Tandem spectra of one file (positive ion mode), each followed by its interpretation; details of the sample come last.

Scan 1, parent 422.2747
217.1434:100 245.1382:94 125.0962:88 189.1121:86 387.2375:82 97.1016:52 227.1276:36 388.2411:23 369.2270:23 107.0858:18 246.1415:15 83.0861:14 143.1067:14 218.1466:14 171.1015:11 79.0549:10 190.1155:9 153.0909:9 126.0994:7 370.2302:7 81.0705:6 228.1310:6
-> Ion formula probably C20H40NO8+. Eluted at 228 s.
Peaks:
- 79.0549: C6H7+
- 81.0705: C6H9+
- 83.0861: C6H11+
- 97.1016: C7H13+
- 107.0858: C8H11+
- 125.0962: C8H13O+
- 143.1067: C8H15O2+
- 153.0909: C9H13O2+
- 171.1015: C9H15O3+
- 189.1121: C9H17O4+
- 217.1434: C11H21O4+
- 227.1276: C12H19O4+
- 245.1382: C12H21O5+
- 369.2270: C20H33O6+ (loss of 2 H2O + NH3)
- 387.2375: C20H35O7+ (loss of H2O + NH3)

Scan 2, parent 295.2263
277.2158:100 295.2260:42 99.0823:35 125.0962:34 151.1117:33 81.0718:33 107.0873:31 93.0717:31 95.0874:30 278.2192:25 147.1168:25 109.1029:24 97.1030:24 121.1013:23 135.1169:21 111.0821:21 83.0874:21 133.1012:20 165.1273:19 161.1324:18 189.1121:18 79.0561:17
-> C18H31O3+; most likely C18H30O3 as [M+H]+. No structure assigned. A better scan would help confirm this. Estimated probability 0.93. Eluted at 229 s.
Peaks:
- 121.1013: C9H13+
- 125.0962: C8H13O+
- 133.1012: C10H13+
- 135.1169: C10H15+
- 147.1168: C11H15+
- 151.1117: C10H15O+
- 161.1324: C12H17+
- 165.1273: C11H17O+
- 277.2158: C18H29O2+ (loss of H2O)
- 295.2260: C18H31O3+ precursor

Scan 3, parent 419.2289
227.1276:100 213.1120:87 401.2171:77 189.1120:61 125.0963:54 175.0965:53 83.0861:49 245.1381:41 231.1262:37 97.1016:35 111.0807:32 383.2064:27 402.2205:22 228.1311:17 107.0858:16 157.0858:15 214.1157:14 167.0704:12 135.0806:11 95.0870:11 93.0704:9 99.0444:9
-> Ion formula probably C20H35O9+. Eluted at 230 s.
Peaks:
- 83.0861: C6H11+
- 93.0704: C7H9+
- 97.1016: C7H13+
- 99.0444: C5H7O2+
- 107.0858: C8H11+
- 111.0807: C7H11O+
- 125.0963: C8H13O+
- 135.0806: C9H11O+
- 157.0858: C8H13O3+
- 167.0704: C9H11O3+
- 175.0965: C8H15O4+
- 189.1120: C9H17O4+
- 213.1120: C11H17O4+
- 227.1276: C12H19O4+
- 245.1381: C12H21O5+
- 383.2064: C20H31O7+ (loss of 2 H2O)
- 401.2171: C20H33O8+ (loss of H2O)

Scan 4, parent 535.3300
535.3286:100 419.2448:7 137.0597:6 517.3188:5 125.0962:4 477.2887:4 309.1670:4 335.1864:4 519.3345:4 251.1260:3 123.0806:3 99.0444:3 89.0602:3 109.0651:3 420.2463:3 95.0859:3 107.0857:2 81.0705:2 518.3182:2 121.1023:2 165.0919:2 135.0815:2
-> Losses from the precursor: H2O to 517.3188. Low-mass fragments fit 165.0919 C10H13O2+, 125.0962 C8H13O+, 123.0806 C8H11O+, 109.0651 C7H9O+, 107.0857 C8H11+, 99.0444 C5H7O2+, 95.0859 C7H11+, 89.0602 C4H9O2+, 81.0705 C6H9+. No confident formula. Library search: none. Eluted at 231 s.

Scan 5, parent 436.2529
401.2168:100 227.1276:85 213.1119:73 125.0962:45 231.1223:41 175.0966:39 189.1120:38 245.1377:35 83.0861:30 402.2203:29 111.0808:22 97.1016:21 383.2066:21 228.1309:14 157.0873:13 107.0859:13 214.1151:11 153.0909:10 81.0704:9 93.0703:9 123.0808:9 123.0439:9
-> Ion formula probably C20H38NO9+. Eluted at 231 s.
Peaks:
- 81.0704: C6H9+
- 83.0861: C6H11+
- 93.0703: C7H9+
- 97.1016: C7H13+
- 107.0859: C8H11+
- 111.0808: C7H11O+
- 123.0439: C7H7O2+
- 123.0808: C8H11O+
- 125.0962: C8H13O+
- 153.0909: C9H13O2+
- 175.0966: C8H15O4+
- 189.1120: C9H17O4+
- 213.1119: C11H17O4+
- 227.1276: C12H19O4+
- 231.1223: C11H19O5+
- 245.1377: C12H21O5+
- 383.2066: C20H31O7+ (loss of 2 H2O + NH3)
- 401.2168: C20H33O8+ (loss of H2O + NH3)

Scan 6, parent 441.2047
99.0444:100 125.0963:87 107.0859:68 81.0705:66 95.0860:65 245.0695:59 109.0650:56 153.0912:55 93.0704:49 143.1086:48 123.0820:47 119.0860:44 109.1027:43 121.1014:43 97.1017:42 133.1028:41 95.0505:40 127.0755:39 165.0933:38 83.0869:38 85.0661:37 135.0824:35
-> Low-mass fragments fit 127.0755 C7H11O2+, 125.0963 C8H13O+, 121.1014 C9H13+, 119.0860 C9H11+, 109.0650 C7H9O+, 107.0859 C8H11+, 99.0444 C5H7O2+, 97.1017 C7H13+, 95.0860 C7H11+, 93.0704 C7H9+, 81.0705 C6H9+. No confident formula. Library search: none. Eluted at 232 s.

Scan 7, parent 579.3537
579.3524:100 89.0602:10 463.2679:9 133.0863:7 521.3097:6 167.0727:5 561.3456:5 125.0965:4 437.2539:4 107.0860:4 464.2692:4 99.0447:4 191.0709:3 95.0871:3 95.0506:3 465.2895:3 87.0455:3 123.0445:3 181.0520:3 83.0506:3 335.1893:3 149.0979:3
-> Ion formula probably C32H51O9+. A better scan would help confirm this. Eluted at 232 s.

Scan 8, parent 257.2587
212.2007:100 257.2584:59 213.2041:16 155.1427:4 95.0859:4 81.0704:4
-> Likely N-[3-(dimethylamino)propyl]decanamide, CCCCCCCCCC(=O)NCCCN(C)C (C15H32N2O, [M+H]+). Class: Fatty Acyls. Estimated probability 0.78. Eluted at 233 s.
Peaks:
- 212.2007: C13H26NO+ (loss of C2H7N)
- 257.2584: C15H33N2O+ precursor
Chance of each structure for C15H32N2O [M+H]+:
- 0.78 N-[3-(dimethylamino)propyl]decanamide, CCCCCCCCCC(=O)NCCCN(C)C
- 0.22 none of these

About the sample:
Listed for the study as a whole: Homo sapiens, environmental samples
Mass spectrometer: Orbitrap (Q-Exactive)
Preparation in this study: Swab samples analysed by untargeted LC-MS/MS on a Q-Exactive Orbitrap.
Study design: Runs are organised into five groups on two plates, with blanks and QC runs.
This injection: material: swab
